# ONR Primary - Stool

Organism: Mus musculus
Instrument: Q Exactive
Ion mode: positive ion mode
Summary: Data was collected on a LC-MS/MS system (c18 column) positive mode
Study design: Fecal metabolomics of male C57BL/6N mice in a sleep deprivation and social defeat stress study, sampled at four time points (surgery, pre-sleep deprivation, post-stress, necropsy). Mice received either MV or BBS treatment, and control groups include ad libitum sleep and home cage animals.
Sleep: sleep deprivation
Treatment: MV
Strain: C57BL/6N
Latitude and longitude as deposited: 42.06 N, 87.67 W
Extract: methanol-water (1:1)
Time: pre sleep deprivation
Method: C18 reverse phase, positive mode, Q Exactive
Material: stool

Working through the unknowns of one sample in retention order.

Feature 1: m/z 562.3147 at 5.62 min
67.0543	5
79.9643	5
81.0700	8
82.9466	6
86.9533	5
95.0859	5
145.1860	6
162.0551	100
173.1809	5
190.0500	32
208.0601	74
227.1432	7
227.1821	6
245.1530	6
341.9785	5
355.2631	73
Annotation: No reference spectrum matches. Tentative formulas, best first: C27H49NO9P+, score 0.42; C34H44NO6+, score 0.39. Fragments with one fitting formula: 95.0859 C7H11+, 81.0700 C6H9+, 67.0543 C5H7+.

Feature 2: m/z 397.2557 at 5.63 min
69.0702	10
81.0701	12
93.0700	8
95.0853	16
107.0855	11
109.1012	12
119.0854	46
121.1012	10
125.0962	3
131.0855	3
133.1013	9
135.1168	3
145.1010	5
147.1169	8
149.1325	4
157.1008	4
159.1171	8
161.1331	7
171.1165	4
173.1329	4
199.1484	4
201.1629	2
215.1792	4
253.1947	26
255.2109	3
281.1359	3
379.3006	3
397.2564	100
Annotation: Tentative composition C20H38NaO6+. This ion alone may not settle the call. Confidence 0.76.
Assigned peaks: 69.0702 C5H9+; 81.0701 C6H9+; 93.0700 C7H9+; 95.0853 C7H11+; 107.0855 C8H11+; 109.1012 C8H13+; 119.0854 C9H11+; 121.1012 C9H13+; 125.0962 C8H13O+; 131.0855 C10H11+; 133.1013 C10H13+; 135.1168 C10H15+; 145.1010 C11H13+; 147.1169 C11H15+; 149.1325 C11H17+; 157.1008 C12H13+; 159.1171 C12H15+; 161.1331 C12H17+; 171.1165 C13H15+; 173.1329 C13H17+; 199.1484 C15H19+ (C5H19NaO6 lost); 201.1629 C15H21+ (C5H17NaO6 lost); 215.1792 C16H23+ (C4H15NaO6 lost); 253.1947 C19H25+ (CH13NaO6 lost); 255.2109 C19H27+ (CH11NaO6 lost); 281.1359 C13H22NaO5+ (C7H16O lost); 397.2564 C20H38NaO6+ (precursor)

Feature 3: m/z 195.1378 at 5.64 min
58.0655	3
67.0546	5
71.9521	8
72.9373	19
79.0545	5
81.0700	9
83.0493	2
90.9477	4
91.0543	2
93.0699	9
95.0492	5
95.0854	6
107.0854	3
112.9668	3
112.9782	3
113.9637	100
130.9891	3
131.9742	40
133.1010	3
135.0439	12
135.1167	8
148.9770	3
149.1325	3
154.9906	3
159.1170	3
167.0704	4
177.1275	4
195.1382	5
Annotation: Likely formula C12H18O2 ([M+H]+, ion C12H19O2+). Much of the strong signal is not assigned to this ion.

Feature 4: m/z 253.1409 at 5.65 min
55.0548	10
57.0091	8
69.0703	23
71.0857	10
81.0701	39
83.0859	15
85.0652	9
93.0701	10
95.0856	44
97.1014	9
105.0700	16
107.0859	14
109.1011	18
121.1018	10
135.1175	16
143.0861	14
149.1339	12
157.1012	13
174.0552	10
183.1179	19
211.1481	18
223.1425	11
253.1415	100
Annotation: Tentative composition C12H22NaO4+. The call may need more than this one scan. Confidence 0.78.
Assigned peaks: 55.0548 C4H7+ (C8H15NaO4 lost); 69.0703 C5H9+ (C7H13NaO4 lost); 71.0857 C5H11+ (C7H11NaO4 lost); 81.0701 C6H9+ (C6H13NaO4 lost); 83.0859 C6H11+ (C6H11NaO4 lost); 85.0652 C5H9O+ (C7H13NaO3 lost); 93.0701 C7H9+ (C5H13NaO4 lost); 95.0856 C7H11+ (C5H11NaO4 lost); 97.1014 C7H13+ (C5H9NaO4 lost); 105.0700 C8H9+ (C4H13NaO4 lost); 107.0859 C8H11+ (C4H11NaO4 lost); 109.1011 C8H13+ (C4H9NaO4 lost); 121.1018 C9H13+ (C3H9NaO4 lost); 135.1175 C10H15+ (C2H7NaO4 lost); 143.0861 C11H11+ (CH11NaO4 lost); 157.1012 C12H13+ (H9NaO4 lost); 253.1415 C12H22NaO4+ (precursor)

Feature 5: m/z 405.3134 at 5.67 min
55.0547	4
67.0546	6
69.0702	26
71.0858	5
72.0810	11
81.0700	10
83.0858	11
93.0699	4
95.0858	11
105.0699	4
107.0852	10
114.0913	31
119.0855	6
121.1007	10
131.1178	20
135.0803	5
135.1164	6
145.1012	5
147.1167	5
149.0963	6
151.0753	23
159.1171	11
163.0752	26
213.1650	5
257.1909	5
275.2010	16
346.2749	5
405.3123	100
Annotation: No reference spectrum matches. No formula scored well. Fragments with one fitting formula: 159.1171 C12H15+, 149.0963 C10H13O+, 147.1167 C11H15+, 145.1012 C11H13+, 135.1164 C10H15+, 135.0803 C9H11O+, 131.1178 C6H15N2O+, 121.1007 C9H13+, 119.0855 C9H11+, 114.0913 C6H12NO+, 107.0852 C8H11+, 105.0699 C8H9+, 95.0858 C7H11+, 93.0699 C7H9+, 83.0858 C6H11+, 81.0700 C6H9+, 72.0810 C4H10N+, 71.0858 C5H11+, 69.0702 C5H9+, 67.0546 C5H7+, 55.0547 C4H7+.

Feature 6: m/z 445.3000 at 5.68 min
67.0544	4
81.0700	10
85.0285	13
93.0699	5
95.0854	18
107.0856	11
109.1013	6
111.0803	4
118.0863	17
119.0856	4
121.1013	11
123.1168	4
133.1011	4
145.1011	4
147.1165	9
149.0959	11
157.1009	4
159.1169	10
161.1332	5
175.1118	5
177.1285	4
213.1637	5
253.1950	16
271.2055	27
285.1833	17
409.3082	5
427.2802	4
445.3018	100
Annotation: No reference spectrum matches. No formula scored well. Fragments with one fitting formula: 161.1332 C12H17+, 159.1169 C12H15+, 157.1009 C12H13+, 147.1165 C11H15+, 145.1011 C11H13+, 133.1011 C10H13+, 123.1168 C9H15+, 121.1013 C9H13+, 119.0856 C9H11+, 118.0863 C5H12NO2+, 111.0803 C7H11O+, 109.1013 C8H13+, 107.0856 C8H11+, 95.0854 C7H11+, 93.0699 C7H9+, 85.0285 C4H5O2+, 81.0700 C6H9+, 67.0544 C5H7+.

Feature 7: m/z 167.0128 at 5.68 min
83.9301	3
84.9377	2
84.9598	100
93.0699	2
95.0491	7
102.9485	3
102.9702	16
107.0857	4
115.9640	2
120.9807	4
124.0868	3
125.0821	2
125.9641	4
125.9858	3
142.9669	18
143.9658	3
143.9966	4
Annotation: Reads as inorganic or metal-containing ion. Confidence 0.80.

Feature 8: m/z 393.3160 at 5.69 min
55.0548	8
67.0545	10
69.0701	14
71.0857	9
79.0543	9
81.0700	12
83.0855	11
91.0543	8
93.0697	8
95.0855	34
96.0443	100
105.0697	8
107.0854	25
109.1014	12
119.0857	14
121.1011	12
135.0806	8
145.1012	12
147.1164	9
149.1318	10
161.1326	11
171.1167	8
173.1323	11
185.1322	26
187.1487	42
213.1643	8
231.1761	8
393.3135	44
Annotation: Tentative composition C28H41O+. This ion alone may not settle the call. Confidence 0.61.
Assigned peaks: 55.0548 C4H7+; 67.0545 C5H7+; 69.0701 C5H9+; 71.0857 C5H11+; 79.0543 C6H7+; 81.0700 C6H9+; 83.0855 C6H11+; 91.0543 C7H7+; 93.0697 C7H9+; 95.0855 C7H11+; 105.0697 C8H9+; 107.0854 C8H11+; 109.1014 C8H13+; 119.0857 C9H11+; 121.1011 C9H13+; 135.0806 C9H11O+; 145.1012 C11H13+; 147.1164 C11H15+; 149.1318 C11H17+; 161.1326 C12H17+; 171.1167 C13H15+; 173.1323 C13H17+; 185.1322 C14H17+; 187.1487 C14H19+; 213.1643 C16H21+ (C12H20O lost); 393.3135 C28H41O+ (precursor)

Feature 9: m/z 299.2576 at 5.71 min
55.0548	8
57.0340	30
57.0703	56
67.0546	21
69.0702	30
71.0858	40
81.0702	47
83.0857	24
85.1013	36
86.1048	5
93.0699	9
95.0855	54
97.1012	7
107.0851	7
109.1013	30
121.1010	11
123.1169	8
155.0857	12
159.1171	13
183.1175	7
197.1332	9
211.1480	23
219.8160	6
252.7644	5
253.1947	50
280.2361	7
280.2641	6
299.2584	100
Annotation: A weak lead: MG 15:0, C18H36O4, [M+H-H2O]+. Confidence 0.67.
Assigned peaks: 55.0548 C4H7+; 57.0340 C3H5O+; 57.0703 C4H9+; 67.0546 C5H7+; 69.0702 C5H9+; 71.0858 C5H11+; 81.0702 C6H9+; 83.0857 C6H11+; 85.1013 C6H13+; 93.0699 C7H9+; 95.0855 C7H11+; 97.1012 C7H13+; 107.0851 C8H11+ (C10H24O3 lost); 109.1013 C8H13+ (C10H22O3 lost); 121.1010 C9H13+ (C9H22O3 lost); 123.1169 C9H15+ (C9H20O3 lost); 159.1171 C12H15+ (C6H20O3 lost); 299.2584 C18H35O3+ (precursor)

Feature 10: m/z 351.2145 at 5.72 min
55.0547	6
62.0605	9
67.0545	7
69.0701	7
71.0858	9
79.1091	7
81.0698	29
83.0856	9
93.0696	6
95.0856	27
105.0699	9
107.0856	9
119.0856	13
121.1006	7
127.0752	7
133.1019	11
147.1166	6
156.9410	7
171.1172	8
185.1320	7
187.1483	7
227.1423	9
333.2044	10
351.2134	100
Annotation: Tentative composition C18H32NaO5+. This ion alone may not settle the call. Confidence 0.68.
Assigned peaks: 55.0547 C4H7+; 67.0545 C5H7+; 69.0701 C5H9+; 71.0858 C5H11+; 81.0698 C6H9+; 83.0856 C6H11+; 93.0696 C7H9+; 95.0856 C7H11+; 105.0699 C8H9+; 107.0856 C8H11+; 119.0856 C9H11+; 121.1006 C9H13+; 127.0752 C7H11O2+; 133.1019 C10H13+; 147.1166 C11H15+; 171.1172 C13H15+ (C5H17NaO5 lost); 185.1320 C14H17+ (C4H15NaO5 lost); 187.1483 C14H19+ (C4H13NaO5 lost); 227.1423 C16H19O+ (C2H13NaO4 lost); 333.2044 C18H30NaO4+ (H2O lost); 351.2134 C18H32NaO5+ (precursor)

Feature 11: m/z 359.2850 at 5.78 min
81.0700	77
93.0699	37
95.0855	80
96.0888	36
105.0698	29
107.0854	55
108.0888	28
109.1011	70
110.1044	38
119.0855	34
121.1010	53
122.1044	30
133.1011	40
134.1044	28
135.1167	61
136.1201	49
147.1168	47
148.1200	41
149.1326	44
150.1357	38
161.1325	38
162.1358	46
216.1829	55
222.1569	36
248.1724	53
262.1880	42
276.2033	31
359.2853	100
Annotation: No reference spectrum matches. No formula scored well. Fragments with one fitting formula: 149.1326 C11H17+, 147.1168 C11H15+, 135.1167 C10H15+, 133.1011 C10H13+, 121.1010 C9H13+, 119.0855 C9H11+, 109.1011 C8H13+, 107.0854 C8H11+, 105.0698 C8H9+, 95.0855 C7H11+, 93.0699 C7H9+, 81.0700 C6H9+.

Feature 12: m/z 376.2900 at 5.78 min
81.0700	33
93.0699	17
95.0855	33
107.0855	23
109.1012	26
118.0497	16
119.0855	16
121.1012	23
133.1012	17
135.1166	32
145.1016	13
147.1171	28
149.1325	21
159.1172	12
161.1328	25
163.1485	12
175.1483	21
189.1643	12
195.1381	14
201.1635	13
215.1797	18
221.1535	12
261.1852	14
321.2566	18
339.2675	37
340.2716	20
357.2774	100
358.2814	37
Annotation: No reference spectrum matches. No formula scored well. Fragments with one fitting formula: 163.1485 C12H19+, 161.1328 C12H17+, 159.1172 C12H15+, 149.1325 C11H17+, 147.1171 C11H15+, 145.1016 C11H13+, 135.1166 C10H15+, 133.1012 C10H13+, 121.1012 C9H13+, 119.0855 C9H11+, 118.0497 C4H8NO3+, 109.1012 C8H13+, 107.0855 C8H11+, 95.0855 C7H11+, 93.0699 C7H9+, 81.0700 C6H9+.

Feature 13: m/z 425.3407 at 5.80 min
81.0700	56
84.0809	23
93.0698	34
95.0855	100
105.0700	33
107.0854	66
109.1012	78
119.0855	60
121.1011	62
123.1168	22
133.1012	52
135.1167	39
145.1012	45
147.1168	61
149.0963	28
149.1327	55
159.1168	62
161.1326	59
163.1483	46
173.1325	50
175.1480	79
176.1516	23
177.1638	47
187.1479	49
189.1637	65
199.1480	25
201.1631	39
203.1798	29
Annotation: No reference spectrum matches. No formula scored well. Fragments with one fitting formula: 173.1325 C13H17+, 163.1483 C12H19+, 161.1326 C12H17+, 159.1168 C12H15+, 149.1327 C11H17+, 149.0963 C10H13O+, 147.1168 C11H15+, 145.1012 C11H13+, 135.1167 C10H15+, 133.1012 C10H13+, 123.1168 C9H15+, 121.1011 C9H13+, 119.0855 C9H11+, 109.1012 C8H13+, 107.0854 C8H11+, 105.0700 C8H9+, 95.0855 C7H11+, 93.0698 C7H9+, 84.0809 C5H10N+, 81.0700 C6H9+. Often a marker: 84.0809 (lysine or pipecolate immonium); isomers are possible.

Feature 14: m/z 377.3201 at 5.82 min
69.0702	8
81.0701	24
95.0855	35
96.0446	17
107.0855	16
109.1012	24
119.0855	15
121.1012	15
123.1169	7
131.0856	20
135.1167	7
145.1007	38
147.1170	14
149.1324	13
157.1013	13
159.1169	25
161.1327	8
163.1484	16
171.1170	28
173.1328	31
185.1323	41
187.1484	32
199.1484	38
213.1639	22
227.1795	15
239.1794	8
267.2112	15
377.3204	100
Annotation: Tentative composition C28H41+. Confidence 0.74.
Assigned peaks: 69.0702 C5H9+; 81.0701 C6H9+; 95.0855 C7H11+; 107.0855 C8H11+; 109.1012 C8H13+; 119.0855 C9H11+; 121.1012 C9H13+; 123.1169 C9H15+; 131.0856 C10H11+; 135.1167 C10H15+; 145.1007 C11H13+; 147.1170 C11H15+; 149.1324 C11H17+; 157.1013 C12H13+; 159.1169 C12H15+; 161.1327 C12H17+; 163.1484 C12H19+; 171.1170 C13H15+; 173.1328 C13H17+; 185.1323 C14H17+ (C14H24 lost); 187.1484 C14H19+ (C14H22 lost); 199.1484 C15H19+ (C13H22 lost); 213.1639 C16H21+ (C12H20 lost); 227.1795 C17H23+ (C11H18 lost); 239.1794 C18H23+ (C10H18 lost); 267.2112 C20H27+ (C8H14 lost); 377.3204 C28H41+ (precursor)

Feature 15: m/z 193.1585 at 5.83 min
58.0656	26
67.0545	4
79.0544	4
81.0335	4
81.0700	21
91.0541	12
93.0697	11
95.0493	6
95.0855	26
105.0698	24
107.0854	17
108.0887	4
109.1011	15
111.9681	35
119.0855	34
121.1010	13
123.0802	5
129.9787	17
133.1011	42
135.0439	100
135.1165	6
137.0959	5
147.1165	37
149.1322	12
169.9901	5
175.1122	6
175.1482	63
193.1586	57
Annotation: Likely formula C13H20O ([M+H]+, ion C13H21O+). Confidence 0.79.
Assigned peaks: 67.0545 C5H7+ (C8H14O lost); 79.0544 C6H7+ (C7H14O lost); 81.0335 C5H5O+ (C8H16 lost); 81.0700 C6H9+ (C7H12O lost); 91.0541 C7H7+ (C6H14O lost); 93.0697 C7H9+ (C6H12O lost); 95.0493 C6H7O+ (C7H14 lost); 95.0855 C7H11+ (C6H10O lost); 105.0698 C8H9+ (C5H12O lost); 107.0854 C8H11+ (C5H10O lost); 109.1011 C8H13+ (C5H8O lost); 119.0855 C9H11+ (C4H10O lost); 121.1010 C9H13+ (C4H8O lost); 123.0802 C8H11O+ (C5H10 lost); 133.1011 C10H13+ (C3H8O lost); 135.1165 C10H15+ (C3H6O lost); 137.0959 C9H13O+ (C4H8 lost); 147.1165 C11H15+ (C2H6O lost); 149.1322 C11H17+ (C2H4O lost); 175.1482 C13H19+ (H2O lost); 193.1586 C13H21O+ (precursor)

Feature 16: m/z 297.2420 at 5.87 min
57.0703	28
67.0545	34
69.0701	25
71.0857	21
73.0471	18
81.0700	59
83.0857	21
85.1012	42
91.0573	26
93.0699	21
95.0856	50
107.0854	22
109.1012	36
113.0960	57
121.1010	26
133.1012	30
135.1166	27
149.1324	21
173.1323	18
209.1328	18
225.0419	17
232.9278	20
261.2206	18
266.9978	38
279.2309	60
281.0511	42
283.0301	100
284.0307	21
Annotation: The ion is C18H33O3+. Confidence 1.00.
Assigned peaks: 57.0703 C4H9+; 67.0545 C5H7+; 69.0701 C5H9+; 71.0857 C5H11+; 81.0700 C6H9+; 83.0857 C6H11+; 85.1012 C6H13+; 93.0699 C7H9+; 95.0856 C7H11+; 107.0854 C8H11+ (C10H22O3 lost); 109.1012 C8H13+ (C10H20O3 lost); 113.0960 C7H13O+ (C11H20O2 lost); 121.1010 C9H13+ (C9H20O3 lost); 133.1012 C10H13+ (C8H20O3 lost); 135.1166 C10H15+ (C8H18O3 lost); 149.1324 C11H17+ (C7H16O3 lost); 261.2206 C18H29O+ (2 H2O lost); 279.2309 C18H31O2+ (H2O lost)

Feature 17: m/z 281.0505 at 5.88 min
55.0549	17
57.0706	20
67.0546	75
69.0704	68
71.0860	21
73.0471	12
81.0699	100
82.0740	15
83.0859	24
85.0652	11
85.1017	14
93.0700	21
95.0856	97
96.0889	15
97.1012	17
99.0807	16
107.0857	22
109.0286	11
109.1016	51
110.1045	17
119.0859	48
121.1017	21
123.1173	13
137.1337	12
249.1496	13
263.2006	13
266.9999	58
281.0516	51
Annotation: Reads as siloxane background ion. A better scan would help confirm this. Confidence 0.93.

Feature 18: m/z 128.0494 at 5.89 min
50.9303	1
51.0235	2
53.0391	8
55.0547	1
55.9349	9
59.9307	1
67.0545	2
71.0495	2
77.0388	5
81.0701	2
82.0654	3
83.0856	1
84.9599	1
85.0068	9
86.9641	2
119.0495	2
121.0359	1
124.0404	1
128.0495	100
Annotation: Tentative composition C9H6N+. This ion alone may not settle the call.

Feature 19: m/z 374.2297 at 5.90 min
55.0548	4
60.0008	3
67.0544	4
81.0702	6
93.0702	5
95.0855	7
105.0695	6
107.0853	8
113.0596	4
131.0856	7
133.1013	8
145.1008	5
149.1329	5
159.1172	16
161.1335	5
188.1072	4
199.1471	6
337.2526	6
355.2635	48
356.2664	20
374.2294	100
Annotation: The ion is C20H33NNaO4+. This ion alone may not settle the call.
